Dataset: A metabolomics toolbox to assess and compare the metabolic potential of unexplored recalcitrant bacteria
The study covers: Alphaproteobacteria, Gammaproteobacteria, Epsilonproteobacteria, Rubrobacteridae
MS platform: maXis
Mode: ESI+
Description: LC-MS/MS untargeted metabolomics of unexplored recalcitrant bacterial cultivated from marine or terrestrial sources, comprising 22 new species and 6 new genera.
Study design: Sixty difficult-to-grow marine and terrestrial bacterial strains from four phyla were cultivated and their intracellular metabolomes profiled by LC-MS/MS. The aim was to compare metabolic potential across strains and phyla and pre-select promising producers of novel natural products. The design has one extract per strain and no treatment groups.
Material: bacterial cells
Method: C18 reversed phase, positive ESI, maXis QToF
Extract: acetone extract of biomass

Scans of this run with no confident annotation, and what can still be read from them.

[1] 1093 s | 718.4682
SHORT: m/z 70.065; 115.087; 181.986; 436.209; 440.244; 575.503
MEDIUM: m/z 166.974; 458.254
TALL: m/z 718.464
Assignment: Small ions: 115.087 C5H11N2O+, 70.065 C4H8N+. Commonly read as 70.065 (proline immonium), though other structures fit.

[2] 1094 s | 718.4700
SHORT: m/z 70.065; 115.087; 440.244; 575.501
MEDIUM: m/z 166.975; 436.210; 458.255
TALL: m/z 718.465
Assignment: Small ions: 115.087 C5H11N2O+, 70.065 C4H8N+. Commonly read as 70.065 (proline immonium), though other structures fit.

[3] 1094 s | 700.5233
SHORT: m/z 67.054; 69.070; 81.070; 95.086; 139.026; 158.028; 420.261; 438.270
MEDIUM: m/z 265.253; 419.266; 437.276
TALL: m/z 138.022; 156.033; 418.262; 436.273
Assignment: Best ion formula, uncertain: C39H74NO7S+. (p = 0.66).
Peaks:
  m/z 67.054 C5H7+
  m/z 69.070 C5H9+
  m/z 81.070 C6H9+
  m/z 95.086 C7H11+
  m/z 138.022 C3H8NO3S+
  m/z 156.033 C3H10NO4S+
  m/z 158.028 C6H8NO2S+
  m/z 265.253 C18H33O+
  m/z 418.262 C21H40NO5S+
  m/z 436.273 C21H42NO6S+

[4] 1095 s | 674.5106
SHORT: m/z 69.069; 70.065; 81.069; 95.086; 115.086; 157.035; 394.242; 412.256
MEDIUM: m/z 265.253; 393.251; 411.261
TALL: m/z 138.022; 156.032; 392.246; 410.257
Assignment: Small ions: 115.086 C5H11N2O+, 81.069 C6H9+, 70.065 C4H8N+.

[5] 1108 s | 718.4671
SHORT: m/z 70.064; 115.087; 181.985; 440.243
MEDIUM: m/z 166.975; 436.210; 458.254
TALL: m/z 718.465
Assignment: Small ions: 115.087 C5H11N2O+, 70.064 C4H8N+. Commonly read as 70.064 (proline immonium), though other structures fit.

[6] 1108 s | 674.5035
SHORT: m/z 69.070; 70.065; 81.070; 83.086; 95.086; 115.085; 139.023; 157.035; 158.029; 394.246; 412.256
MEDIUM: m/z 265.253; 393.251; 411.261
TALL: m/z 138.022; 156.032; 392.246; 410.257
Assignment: Small ions: 83.086 C6H11+, 70.065 C4H8N+, 69.070 C5H9+.

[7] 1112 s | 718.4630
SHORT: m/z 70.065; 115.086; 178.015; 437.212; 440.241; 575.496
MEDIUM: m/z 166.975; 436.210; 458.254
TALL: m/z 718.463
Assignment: Small ions: 115.086 C5H11N2O+, 70.065 C4H8N+. Commonly read as 70.065 (proline immonium), though other structures fit.

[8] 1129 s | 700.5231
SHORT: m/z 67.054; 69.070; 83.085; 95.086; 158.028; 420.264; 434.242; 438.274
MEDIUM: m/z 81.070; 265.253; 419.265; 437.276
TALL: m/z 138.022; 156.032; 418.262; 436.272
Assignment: Best ion formula, uncertain: C39H74NO7S+. (p = 0.66).
Peaks:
  m/z 67.054 C5H7+
  m/z 69.070 C5H9+
  m/z 81.070 C6H9+
  m/z 83.085 C6H11+
  m/z 95.086 C7H11+
  m/z 138.022 C3H8NO3S+
  m/z 156.032 C3H10NO4S+
  m/z 158.028 C6H8NO2S+
  m/z 265.253 C18H33O+
  m/z 418.262 C21H40NO5S+
  m/z 436.272 C21H42NO6S+

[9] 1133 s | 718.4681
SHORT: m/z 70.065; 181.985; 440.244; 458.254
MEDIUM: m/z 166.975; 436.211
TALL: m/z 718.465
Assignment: Small ions: 70.065 C4H8N+. Commonly read as 70.065 (proline immonium), though other structures fit. Tentative formulas, best first: C37H69NO10P+, score 0.19.

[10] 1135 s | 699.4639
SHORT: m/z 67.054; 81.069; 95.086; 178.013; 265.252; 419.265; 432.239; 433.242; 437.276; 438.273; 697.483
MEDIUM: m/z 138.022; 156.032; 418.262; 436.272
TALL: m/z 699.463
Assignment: Small ions: 95.086 C7H11+, 81.069 C6H9+.

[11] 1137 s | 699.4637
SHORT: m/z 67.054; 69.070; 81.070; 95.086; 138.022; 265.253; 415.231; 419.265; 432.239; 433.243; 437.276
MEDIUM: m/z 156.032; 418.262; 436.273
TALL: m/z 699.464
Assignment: Small ions: 95.086 C7H11+, 81.070 C6H9+, 67.054 C5H7+.

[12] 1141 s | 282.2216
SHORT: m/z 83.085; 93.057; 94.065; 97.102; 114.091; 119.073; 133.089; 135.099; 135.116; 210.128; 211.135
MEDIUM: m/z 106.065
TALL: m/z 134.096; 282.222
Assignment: [M+H]+ of C20H27N; best candidate, uncertain: N-phenyl-4-(2,4,4-trimethylpentan-2-yl)aniline, CC(C)(C)CC(C)(C)c1ccc(Nc2ccccc2)cc1. (p = 0.55).
Peaks:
  m/z 83.085 C6H11+
  m/z 94.065 C6H8N+
  m/z 97.102 C7H13+
  m/z 106.065 C7H8N+
  m/z 134.096 C9H12N+
  m/z 135.116 C10H15+
  m/z 210.128 C15H16N+ (loss of C5H12)
  m/z 211.135 C15H17N+•
  m/z 282.222 C20H28N+ precursor
Ranked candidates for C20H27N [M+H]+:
  N-phenyl-4-(2,4,4-trimethylpentan-2-yl)aniline, CC(C)(C)CC(C)(C)c1ccc(Nc2ccccc2)cc1 (55%)
  DBDPA, CC(C)(C)c1ccc(Nc2ccc(C(C)(C)C)cc2)cc1 (10%)
  4-(2-methylheptan-2-yl)-N-phenylaniline, CCCCCC(C)(C)c1ccc(Nc2ccccc2)cc1 (6%)
  other (29%)

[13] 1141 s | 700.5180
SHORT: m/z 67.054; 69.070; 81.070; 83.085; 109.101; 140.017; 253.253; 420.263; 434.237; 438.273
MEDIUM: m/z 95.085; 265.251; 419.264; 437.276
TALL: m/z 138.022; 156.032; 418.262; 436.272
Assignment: Best ion formula, uncertain: C39H74NO7S+. (p = 0.66).
Peaks:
  m/z 67.054 C5H7+
  m/z 81.070 C6H9+
  m/z 83.085 C6H11+
  m/z 95.085 C7H11+
  m/z 109.101 C8H13+
  m/z 138.022 C3H8NO3S+
  m/z 156.032 C3H10NO4S+
  m/z 418.262 C21H40NO5S+
  m/z 436.272 C21H42NO6S+

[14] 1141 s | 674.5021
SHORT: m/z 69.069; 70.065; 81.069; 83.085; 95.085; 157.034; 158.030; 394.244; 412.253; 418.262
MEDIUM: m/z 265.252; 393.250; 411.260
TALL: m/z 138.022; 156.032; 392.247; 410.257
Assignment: Small ions: 95.085 C7H11+, 83.085 C6H11+, 81.069 C6H9+.

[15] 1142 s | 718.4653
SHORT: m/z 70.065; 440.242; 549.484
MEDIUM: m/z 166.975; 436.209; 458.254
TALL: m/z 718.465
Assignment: Small ions: 70.065 C4H8N+. Commonly read as 70.065 (proline immonium), though other structures fit. Tentative formulas, best first: C37H69NO10P+, score 0.29.

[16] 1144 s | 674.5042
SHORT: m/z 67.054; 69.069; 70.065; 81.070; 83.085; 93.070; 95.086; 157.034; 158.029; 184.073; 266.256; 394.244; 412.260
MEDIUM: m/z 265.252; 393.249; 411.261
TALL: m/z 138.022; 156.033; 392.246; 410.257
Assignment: Small ions: 83.085 C6H11+, 81.070 C6H9+.

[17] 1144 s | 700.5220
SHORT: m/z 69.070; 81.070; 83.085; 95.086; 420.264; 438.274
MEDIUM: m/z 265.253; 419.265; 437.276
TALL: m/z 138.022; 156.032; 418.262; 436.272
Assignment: Best ion formula, uncertain: C39H74NO7S+. (p = 0.66).
Peaks:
  m/z 69.070 C5H9+
  m/z 81.070 C6H9+
  m/z 83.085 C6H11+
  m/z 95.086 C7H11+
  m/z 138.022 C3H8NO3S+
  m/z 156.032 C3H10NO4S+
  m/z 265.253 C18H33O+
  m/z 418.262 C21H40NO5S+
  m/z 436.272 C21H42NO6S+

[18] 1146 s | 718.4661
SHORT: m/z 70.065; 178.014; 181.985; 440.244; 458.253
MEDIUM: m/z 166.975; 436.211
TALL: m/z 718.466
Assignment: Small ions: 70.065 C4H8N+. Tentative formulas, best first: C37H69NO10P+, score 0.30.

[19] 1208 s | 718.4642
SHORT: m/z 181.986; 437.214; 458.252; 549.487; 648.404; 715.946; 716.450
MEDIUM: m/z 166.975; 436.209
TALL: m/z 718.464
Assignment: Tentative formulas, best first: C35H70NNaO10P+, score 0.15.
